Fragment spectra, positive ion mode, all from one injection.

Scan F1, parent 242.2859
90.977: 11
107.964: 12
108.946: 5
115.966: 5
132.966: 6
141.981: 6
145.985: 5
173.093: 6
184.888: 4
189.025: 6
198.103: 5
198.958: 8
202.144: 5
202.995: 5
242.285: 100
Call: Ion formula probably C16H36N+. A better scan would help confirm this. Observed at 14.4 min.

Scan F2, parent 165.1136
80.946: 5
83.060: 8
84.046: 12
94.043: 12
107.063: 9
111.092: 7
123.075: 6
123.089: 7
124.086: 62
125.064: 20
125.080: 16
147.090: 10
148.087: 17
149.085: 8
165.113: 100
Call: Composition C8H13N4+; not identified further. A better scan would help confirm this. Observed at 14.4 min.

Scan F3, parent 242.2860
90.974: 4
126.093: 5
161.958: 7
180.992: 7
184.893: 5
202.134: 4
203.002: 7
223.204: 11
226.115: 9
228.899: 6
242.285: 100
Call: Ion formula probably C16H36N+. A better scan would help confirm this. Observed at 14.5 min.

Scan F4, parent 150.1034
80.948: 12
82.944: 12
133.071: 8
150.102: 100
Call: Ion formula probably C8H12N3+. A better scan would help confirm this. Observed at 14.5 min.

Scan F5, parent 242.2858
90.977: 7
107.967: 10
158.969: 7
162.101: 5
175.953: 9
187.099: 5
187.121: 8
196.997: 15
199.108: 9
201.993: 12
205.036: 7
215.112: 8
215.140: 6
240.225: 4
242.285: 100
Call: Composition C16H36N+; not identified further. A better scan would help confirm this. Observed at 14.5 min.

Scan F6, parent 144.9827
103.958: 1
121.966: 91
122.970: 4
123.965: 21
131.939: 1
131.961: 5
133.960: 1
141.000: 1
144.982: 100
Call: Reads as inorganic or metal-containing ion. A better scan would help confirm this. Observed at 14.5 min.

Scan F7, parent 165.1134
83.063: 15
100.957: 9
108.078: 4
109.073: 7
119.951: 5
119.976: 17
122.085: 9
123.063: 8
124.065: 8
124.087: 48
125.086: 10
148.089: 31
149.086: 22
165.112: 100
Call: Ion formula probably C8H13N4+. A better scan would help confirm this. Observed at 14.5 min.

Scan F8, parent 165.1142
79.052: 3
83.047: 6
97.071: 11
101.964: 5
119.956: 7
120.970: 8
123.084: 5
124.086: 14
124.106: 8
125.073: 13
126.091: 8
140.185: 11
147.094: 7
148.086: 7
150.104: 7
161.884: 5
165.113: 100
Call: Composition C8H13N4+; not identified further. A better scan would help confirm this. Observed at 14.5 min.

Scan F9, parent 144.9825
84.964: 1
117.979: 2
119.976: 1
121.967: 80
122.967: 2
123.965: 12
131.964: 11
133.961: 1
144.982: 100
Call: Reads as inorganic or metal-containing ion. Observed at 14.5 min.

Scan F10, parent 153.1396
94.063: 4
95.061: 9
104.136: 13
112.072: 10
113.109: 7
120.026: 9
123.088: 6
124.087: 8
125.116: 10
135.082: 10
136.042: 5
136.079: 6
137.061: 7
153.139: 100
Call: Composition C9H17N2+; not identified further. A better scan would help confirm this. Observed at 14.5 min.

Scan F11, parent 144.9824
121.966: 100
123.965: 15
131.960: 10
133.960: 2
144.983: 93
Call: Reads as inorganic or metal-containing ion. Observed at 14.6 min.

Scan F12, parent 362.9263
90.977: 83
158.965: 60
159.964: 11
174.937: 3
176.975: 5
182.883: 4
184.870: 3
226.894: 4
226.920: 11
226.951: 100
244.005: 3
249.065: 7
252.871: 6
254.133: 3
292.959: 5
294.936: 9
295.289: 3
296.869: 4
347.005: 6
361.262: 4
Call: Reads as inorganic or metal-containing ion. Observed at 14.6 min.

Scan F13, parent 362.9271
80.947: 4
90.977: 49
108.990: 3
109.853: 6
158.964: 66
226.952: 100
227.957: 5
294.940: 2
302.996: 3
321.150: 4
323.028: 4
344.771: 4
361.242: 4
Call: Reads as inorganic or metal-containing ion. Observed at 14.6 min.

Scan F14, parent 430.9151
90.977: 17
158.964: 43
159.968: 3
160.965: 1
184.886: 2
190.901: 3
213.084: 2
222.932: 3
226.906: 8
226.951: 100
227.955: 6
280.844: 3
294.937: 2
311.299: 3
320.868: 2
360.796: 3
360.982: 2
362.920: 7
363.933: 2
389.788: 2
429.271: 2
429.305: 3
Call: Reads as inorganic or metal-containing ion. Observed at 14.6 min.

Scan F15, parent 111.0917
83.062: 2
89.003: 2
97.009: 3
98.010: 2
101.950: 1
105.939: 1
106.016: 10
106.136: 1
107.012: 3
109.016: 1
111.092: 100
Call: Ion formula probably C6H11N2+. A better scan would help confirm this. Observed at 14.6 min.

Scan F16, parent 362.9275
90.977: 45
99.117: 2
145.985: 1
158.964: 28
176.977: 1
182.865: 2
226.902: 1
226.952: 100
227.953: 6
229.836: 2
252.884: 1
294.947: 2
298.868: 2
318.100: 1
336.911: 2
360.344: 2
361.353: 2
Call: Reads as inorganic or metal-containing ion. Observed at 14.6 min.

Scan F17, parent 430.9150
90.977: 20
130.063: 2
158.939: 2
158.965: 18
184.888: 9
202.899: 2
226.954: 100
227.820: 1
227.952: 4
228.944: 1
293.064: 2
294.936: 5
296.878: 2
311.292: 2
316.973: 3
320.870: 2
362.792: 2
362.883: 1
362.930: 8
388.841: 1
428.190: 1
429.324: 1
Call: Reads as inorganic or metal-containing ion. Observed at 14.6 min.

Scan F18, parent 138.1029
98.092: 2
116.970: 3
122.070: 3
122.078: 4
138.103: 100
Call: Ion formula probably C7H12N3+. Observed at 14.6 min.

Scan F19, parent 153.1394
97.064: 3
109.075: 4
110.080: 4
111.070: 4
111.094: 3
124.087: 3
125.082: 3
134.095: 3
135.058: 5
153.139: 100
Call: Ion formula probably C9H17N2+. A better scan would help confirm this. Observed at 14.6 min.

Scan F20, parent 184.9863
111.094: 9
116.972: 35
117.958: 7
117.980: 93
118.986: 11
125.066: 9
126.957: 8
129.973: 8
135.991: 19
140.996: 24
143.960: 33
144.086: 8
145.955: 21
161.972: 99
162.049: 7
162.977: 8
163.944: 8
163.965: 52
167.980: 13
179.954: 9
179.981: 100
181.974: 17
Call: Reads as inorganic or metal-containing ion. Observed at 14.6 min.

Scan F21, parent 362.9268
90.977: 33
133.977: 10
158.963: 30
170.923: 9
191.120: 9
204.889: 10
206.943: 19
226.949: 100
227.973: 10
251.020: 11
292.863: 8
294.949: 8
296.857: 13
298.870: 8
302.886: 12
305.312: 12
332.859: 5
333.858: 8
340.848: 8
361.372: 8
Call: Reads as inorganic or metal-containing ion. A better scan would help confirm this. Observed at 14.6 min.

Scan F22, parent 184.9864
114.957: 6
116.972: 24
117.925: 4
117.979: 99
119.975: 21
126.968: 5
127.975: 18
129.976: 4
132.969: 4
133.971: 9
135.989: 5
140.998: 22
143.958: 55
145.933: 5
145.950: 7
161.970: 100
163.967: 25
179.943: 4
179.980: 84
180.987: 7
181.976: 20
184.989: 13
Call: Reads as inorganic or metal-containing ion. Observed at 14.7 min.

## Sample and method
Species: Citrus sinensis
Instrument: maXis 4G
Preparation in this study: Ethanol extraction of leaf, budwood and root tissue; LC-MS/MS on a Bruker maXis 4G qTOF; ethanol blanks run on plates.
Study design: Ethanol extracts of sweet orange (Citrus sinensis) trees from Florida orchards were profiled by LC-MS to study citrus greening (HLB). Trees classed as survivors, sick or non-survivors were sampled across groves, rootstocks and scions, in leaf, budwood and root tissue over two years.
Genotype: rootstock Swingle
Strain: Hamlin scion
Disease rating: 1
Extract: ethanol
Setting: orchard grove
Material: Leaf
Title: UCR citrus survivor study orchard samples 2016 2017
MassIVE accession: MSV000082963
